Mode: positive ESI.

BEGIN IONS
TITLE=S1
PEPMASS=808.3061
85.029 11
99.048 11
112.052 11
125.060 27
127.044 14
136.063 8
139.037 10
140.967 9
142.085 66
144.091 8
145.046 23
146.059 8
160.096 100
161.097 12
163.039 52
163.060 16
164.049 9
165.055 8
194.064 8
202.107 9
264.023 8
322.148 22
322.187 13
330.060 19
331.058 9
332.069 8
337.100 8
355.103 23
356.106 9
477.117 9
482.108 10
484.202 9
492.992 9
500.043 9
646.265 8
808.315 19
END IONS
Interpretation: Fragments with one fitting formula: 125.060 C7H9O2+, 85.029 C4H5O2+. No formula scored well. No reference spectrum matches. Retention time: 0.8 min.

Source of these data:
Sample origin: Solanum tuberosum
MS platform: maXis Impact
Study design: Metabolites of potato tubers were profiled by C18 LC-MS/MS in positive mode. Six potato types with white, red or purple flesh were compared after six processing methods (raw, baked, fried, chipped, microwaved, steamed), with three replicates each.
Preparation in this study: Potato samples processed by six cooking methods, extracted, 5 ul injected on C18 reversed-phase UHPLC, Bruker maXis Impact, positive-mode LC-MS/MS.
Material: potato tuber
Method: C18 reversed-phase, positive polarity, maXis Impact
Strain: All Red
Treatment: Steamed
Flesh color: Red
Study: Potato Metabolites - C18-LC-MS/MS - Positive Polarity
